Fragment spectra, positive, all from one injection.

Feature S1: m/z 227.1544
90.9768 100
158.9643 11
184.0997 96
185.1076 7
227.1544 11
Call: Likely N-Isopropyl-N-phenyl-p-phenylenediamine, CC(C)Nc1ccc(Nc2ccccc2)cc1 (C15H18N2, [M+H]+). Some main peaks are unassigned, so the spectrum may be mixed. RT 633 s.

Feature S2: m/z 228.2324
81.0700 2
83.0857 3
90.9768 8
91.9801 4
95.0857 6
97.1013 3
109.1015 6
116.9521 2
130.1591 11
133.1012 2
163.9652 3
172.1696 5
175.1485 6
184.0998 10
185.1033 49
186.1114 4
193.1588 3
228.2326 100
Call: Tentative composition C14H30NO+. This spectrum alone may not be enough to confirm it. RT 633 s.

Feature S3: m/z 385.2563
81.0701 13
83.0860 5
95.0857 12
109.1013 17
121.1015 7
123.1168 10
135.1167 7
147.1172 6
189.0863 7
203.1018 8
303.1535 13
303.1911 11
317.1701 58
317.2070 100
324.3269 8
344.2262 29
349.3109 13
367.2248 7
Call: Tentative composition C19H38NaO6+. Another ion of the same compound would help confirm this. RT 635 s.

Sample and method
Source given for the study: environmental samples
Acquired on: Q Exactive
Setting: pier surface seawater
Material: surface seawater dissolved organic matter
Extract: solid phase extraction (PPL)
Study: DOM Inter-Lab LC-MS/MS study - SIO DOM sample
